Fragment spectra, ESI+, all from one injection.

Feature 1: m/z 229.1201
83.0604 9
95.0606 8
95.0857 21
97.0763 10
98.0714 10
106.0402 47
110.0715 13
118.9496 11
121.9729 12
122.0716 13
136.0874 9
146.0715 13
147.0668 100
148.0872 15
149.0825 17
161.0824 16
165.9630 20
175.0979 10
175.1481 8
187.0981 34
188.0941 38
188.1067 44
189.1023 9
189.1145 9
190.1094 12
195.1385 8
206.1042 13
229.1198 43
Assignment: Tentative composition C11H13N6+. This scan alone may not settle the call. (p = 0.81). Observed at 458 s.

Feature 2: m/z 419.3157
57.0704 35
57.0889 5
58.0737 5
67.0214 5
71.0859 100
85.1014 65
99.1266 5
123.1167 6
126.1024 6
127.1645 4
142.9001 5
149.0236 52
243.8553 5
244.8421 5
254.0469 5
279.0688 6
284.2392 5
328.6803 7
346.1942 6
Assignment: Candidate ion formulas, none certain: C26H43O4+, score 0.82. The first would be C26H42O4 as [M+H]+. Assuming C26H43O4+: assigned ions: 149.0236 C8H5O3+, 85.1014 C6H13+, 71.0859 C5H11+, 57.0704 C4H9+. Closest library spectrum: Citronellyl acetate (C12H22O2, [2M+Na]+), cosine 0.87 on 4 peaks; too weak to name it. Observed at 459 s.

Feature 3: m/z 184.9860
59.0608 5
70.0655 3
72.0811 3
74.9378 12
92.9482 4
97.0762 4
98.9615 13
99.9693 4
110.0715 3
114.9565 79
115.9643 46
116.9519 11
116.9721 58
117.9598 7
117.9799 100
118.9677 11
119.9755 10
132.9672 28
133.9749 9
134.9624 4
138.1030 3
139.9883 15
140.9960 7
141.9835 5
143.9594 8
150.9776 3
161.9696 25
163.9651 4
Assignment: Likely inorganic or metal-containing ion. This scan alone may not settle the call. (p = 0.78). Observed at 460 s.

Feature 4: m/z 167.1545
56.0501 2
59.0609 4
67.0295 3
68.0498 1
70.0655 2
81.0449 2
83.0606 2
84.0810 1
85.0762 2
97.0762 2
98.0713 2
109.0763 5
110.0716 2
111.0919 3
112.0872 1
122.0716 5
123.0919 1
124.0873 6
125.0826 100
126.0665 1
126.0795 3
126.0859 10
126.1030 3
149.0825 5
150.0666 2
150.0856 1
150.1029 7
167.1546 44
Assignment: Tentative composition C10H19N2+. The call may need more than this one scan. Some main peaks are unassigned, so the spectrum may be mixed. Observed at 460 s.

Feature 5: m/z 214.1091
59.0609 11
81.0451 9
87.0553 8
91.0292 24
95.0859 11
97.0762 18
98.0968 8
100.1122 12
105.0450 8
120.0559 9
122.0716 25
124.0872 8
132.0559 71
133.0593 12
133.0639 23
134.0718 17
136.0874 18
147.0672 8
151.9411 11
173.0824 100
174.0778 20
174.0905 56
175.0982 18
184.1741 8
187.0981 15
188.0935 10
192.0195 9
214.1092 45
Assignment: Neutral losses: HCN to 187.0981. The ion is C11H12N5+. This scan alone may not settle the call. (p = 0.94). Observed at 460 s.

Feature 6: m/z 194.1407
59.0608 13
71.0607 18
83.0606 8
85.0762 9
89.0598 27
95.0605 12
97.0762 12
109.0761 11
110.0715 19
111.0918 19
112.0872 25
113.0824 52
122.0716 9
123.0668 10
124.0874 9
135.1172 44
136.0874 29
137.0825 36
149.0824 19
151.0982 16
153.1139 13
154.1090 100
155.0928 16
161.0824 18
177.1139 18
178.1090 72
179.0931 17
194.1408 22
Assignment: Neutral losses: NH3 to 177.1139, C2H7N to 149.0824. Tentative composition C9H16N5+. (p = 0.57). Observed at 461 s.

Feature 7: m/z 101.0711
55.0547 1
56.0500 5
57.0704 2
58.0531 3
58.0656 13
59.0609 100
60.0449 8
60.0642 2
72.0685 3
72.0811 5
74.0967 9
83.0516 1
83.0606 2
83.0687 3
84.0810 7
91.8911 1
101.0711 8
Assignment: Neutral losses: C2H2O to 59.0609, HNCO to 58.0656. C4H9N2O+; most likely C4H8N2O as [M+H]+. No structure assigned. (p = 0.82). Observed at 464 s.

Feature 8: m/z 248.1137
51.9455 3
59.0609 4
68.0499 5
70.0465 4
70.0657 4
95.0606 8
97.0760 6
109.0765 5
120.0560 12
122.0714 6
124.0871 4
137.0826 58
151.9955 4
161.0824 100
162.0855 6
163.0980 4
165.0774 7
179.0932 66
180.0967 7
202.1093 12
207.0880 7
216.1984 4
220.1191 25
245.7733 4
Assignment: Neutral losses: CO to 220.1191, CH2O2 to 202.1093. Tentative composition C11H14N5O2+. (p = 0.61). Observed at 466 s.

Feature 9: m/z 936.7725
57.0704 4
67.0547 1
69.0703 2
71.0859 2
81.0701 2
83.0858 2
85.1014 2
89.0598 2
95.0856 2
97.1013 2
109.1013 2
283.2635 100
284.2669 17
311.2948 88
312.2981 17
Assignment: Fragment formulas: 311.2948 C20H39O2+, 283.2635 C18H35O2+. Likely CCCCCCCCCCCCCCCCCC(=O)OCCOCCOCCOCCOCCOCCOCCOCCOCCOC(=O)CCCCCCCCCCCCCCC or a close isomer (C52H102O12, [M+NH4]+). Likely class: Glycerolipids. (p = 0.75). Observed at 468 s.
Structure candidates for C52H102O12 [M+NH4]+, most likely first: CCCCCCCCCCCCCCCCCC(=O)OCCOCCOCCOCCOCCOCCOCCOCCOCCOC(=O)CCCCCCCCCCCCCCC 75%; other 25%

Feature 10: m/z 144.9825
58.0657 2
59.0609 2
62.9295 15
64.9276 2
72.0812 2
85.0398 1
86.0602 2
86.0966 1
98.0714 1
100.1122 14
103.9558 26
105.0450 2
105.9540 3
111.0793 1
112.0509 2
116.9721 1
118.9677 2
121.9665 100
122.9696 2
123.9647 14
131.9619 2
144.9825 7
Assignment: Likely inorganic or metal-containing ion. (p = 0.80). Observed at 468 s.

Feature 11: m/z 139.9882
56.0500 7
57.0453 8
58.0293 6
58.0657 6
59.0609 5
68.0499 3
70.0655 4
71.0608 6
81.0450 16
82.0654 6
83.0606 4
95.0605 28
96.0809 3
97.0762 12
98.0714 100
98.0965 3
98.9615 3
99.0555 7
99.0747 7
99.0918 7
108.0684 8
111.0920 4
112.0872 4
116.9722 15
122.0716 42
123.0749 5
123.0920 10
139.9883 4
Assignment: Unknown. Observed at 468 s.

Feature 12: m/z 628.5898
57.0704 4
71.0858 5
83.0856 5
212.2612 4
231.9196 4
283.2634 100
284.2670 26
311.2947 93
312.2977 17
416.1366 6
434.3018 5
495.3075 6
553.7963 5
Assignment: Candidate ion formulas, none certain: C38H78NO5+, score 0.68. The first would be C38H74O5 as [M+NH4]+. Observed at 469 s.

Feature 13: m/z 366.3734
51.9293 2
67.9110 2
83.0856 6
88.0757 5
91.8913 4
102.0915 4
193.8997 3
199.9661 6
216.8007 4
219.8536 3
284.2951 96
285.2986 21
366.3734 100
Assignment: Tentative composition C24H48NO+. This scan alone may not settle the call. (p = 0.88). Observed at 471 s.
Structure candidates for C24H47NO [M+H]+, most likely first: N-cyclohexyloctadecanamide, CCCCCCCCCCCCCCCCCC(=O)NC1CCCCC1 13%; N-cyclohexyl-7-ethyl-2-pentylundecanamide, CCCCCC(CCCCC(CC)CCCC)C(=O)NC1CCCCC1 3%; N-(3-ethylcyclobutyl)octadecanamide, CCCCCCCCCCCCCCCCCC(=O)NC1CC(CC)C1 3%; other 81%

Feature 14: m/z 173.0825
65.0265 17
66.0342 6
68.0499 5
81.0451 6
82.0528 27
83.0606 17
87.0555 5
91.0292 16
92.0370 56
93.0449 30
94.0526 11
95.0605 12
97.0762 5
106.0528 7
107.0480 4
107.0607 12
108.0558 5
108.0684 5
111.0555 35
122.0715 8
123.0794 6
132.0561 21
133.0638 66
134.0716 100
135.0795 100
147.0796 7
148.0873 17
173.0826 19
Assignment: Tentative composition C9H9N4+. Possibly formed in the source. (p = 0.85). Observed at 471 s.

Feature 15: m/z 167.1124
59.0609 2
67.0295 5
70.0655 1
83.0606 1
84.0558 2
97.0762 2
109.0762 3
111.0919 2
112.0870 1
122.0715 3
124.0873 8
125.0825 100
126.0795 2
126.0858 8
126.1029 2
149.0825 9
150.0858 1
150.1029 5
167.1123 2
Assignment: C7H12N5+; most likely C7H11N5 as [M+H]+. No structure assigned. The selected precursor is its M+1 isotope peak. (p = 0.79). Observed at 472 s.

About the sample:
Instrument: Q Exactive
Sample metadata: run type: pooled QC
Data set: U19 T1000 Serum Untargeted Metabolomics
